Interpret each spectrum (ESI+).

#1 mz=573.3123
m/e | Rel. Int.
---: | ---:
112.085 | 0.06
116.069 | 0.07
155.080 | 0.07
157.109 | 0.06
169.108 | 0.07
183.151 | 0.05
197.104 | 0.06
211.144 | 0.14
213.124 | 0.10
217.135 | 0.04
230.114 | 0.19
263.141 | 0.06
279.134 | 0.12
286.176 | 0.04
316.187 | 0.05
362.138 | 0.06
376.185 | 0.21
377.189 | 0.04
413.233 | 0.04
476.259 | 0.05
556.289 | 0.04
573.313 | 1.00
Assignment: Likely formula C27H40N8O6 ([M+H]+, ion C27H41N8O6+). This scan alone may not settle the call. Estimated probability 0.70. It comes off at 4.1 min.
Annotated peaks: 573.313 precursor; 476.259 C22H34N7O5+; 197.104 C13H13N2+; 155.080 C7H11N2O2+; 116.069 C5H10NO2+; 112.085 C5H10N3+

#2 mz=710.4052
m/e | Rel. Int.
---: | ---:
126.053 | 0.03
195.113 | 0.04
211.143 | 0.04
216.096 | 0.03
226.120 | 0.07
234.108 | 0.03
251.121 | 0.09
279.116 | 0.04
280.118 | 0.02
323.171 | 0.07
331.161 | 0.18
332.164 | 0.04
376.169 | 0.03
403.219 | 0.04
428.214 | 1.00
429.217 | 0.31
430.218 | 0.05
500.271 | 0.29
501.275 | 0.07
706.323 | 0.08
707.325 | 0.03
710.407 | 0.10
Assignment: Best ion formula, uncertain: C33H56N7O10+. Estimated probability 0.60. It comes off at 4.2 min.
Annotated peaks: 710.407 precursor; 226.120 C15H16NO+

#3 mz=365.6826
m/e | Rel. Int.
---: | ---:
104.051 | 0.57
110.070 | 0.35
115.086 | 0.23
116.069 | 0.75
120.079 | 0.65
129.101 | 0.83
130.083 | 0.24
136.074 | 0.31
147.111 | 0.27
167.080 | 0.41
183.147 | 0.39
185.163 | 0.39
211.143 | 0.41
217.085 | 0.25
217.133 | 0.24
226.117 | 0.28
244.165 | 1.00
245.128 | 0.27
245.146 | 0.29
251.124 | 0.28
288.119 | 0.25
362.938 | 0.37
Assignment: By mass alone: 116.069 C5H10NO2+, 115.086 C5H11N2O+. It comes off at 4.3 min.

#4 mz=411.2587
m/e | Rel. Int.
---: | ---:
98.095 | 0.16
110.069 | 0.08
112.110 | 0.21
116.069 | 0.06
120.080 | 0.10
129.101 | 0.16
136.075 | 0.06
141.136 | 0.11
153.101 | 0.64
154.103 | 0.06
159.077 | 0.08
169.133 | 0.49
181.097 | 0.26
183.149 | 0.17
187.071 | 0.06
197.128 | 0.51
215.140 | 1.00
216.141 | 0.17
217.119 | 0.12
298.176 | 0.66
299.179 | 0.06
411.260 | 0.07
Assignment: Likely formula C20H34N4O5 ([M+H]+, ion C20H35N4O5+). Estimated probability 0.84. It comes off at 4.3 min.
Annotated peaks: 411.260 precursor; 197.128 C10H17N2O2+; 187.071 C7H11N2O4+; 183.149 C10H19N2O+; 181.097 C9H13N2O2+; 169.133 C9H17N2O+; 159.077 C6H11N2O3+; 153.101 C8H13N2O+; 141.136 C8H17N2+; 136.075 C8H10NO+; 129.101 C6H13N2O+; 120.080 C8H10N+; 116.069 C5H10NO2+; 112.110 C7H14N+; 110.069 C5H8N3+; 98.095 C6H12N+

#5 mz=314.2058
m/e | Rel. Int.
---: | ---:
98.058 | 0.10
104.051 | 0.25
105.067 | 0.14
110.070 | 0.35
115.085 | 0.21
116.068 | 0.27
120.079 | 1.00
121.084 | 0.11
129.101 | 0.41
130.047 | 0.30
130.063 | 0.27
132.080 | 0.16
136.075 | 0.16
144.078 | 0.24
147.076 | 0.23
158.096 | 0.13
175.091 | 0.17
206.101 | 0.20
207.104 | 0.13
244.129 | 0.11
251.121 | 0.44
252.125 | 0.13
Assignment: Best ion formula, uncertain: C15H28N3O4+. This scan alone may not settle the call. Estimated probability 0.76. It comes off at 4.3 min.
Annotated peaks: 244.129 C10H18N3O4+; 158.096 C11H12N+; 147.076 C5H11N2O3+; 144.078 C10H10N+; 136.075 C8H10NO+; 132.080 C9H10N+; 130.063 C9H8N+; 130.047 C5H8NO3+; 129.101 C6H13N2O+; 120.079 C8H10N+; 116.068 C5H10NO2+; 115.085 C5H11N2O+; 110.070 C5H8N3+; 105.067 C8H9+; 98.058 C5H8NO+

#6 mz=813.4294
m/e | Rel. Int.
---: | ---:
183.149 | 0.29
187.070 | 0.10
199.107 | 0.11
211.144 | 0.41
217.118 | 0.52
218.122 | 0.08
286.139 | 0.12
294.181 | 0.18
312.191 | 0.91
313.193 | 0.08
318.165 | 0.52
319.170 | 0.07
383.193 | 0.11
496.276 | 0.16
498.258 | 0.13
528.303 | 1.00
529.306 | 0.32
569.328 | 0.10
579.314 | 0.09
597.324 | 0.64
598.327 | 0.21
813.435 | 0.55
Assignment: Likely formula C36H60N8O13 ([M+H]+, ion C36H61N8O13+). Estimated probability 0.81. It comes off at 4.3 min.
Annotated peaks: 813.435 precursor; 199.107 C9H15N2O3+; 183.149 C10H19N2O+

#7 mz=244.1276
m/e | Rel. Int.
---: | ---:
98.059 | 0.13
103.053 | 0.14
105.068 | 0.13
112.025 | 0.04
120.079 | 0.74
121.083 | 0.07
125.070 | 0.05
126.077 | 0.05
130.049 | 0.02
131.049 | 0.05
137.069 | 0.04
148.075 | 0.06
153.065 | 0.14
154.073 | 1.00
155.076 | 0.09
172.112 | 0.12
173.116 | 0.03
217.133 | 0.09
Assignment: Best ion formula, uncertain: C10H18N3O4+. Possibly formed in the source. Estimated probability 0.85. It comes off at 4.4 min.
Annotated peaks: 153.065 C7H9N2O2+; 148.075 C9H10NO+; 131.049 C9H7O+; 125.070 C6H9N2O+; 120.079 C8H10N+; 105.068 C8H9+; 103.053 C8H7+; 98.059 C5H8NO+

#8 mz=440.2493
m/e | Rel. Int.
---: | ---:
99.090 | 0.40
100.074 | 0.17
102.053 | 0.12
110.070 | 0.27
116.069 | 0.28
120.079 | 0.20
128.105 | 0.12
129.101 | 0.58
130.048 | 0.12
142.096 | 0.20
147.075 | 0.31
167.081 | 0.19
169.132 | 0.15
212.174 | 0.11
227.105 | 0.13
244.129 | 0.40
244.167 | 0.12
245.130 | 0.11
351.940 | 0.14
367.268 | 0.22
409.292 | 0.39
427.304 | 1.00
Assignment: Likely formula C20H33N5O6 ([M+H]+, ion C20H34N5O6+). This scan alone may not settle the call. Estimated probability 0.92. It comes off at 4.5 min.
Annotated peaks: 244.167 C16H22NO+; 227.105 C15H15O2+; 212.174 C11H22N3O+; 169.132 C9H17N2O+; 167.081 C8H11N2O2+; 147.075 C5H11N2O3+; 142.096 C6H12N3O+; 130.048 C5H8NO3+; 129.101 C6H13N2O+; 128.105 C7H14NO+; 120.079 C8H10N+; 116.069 C5H10NO2+; 110.070 C5H8N3+; 102.053 C4H8NO2+; 100.074 C5H10NO+; 99.090 C5H11N2+
Ranked candidates for C20H33N5O6 [M+H]+: CC(C)C(NC(=O)C1CCCN1)C(=O)N1CCCC1C(=O)NC(CCC(N)=O)C(=O)O (in silico): 0.21; none of these: 0.79

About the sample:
Organism: Xenorhabdus
Acquired on: impact
Preparation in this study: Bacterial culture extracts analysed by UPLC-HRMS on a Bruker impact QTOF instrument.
Data set: Xenorhabdus Photorhabdus GoetheUni
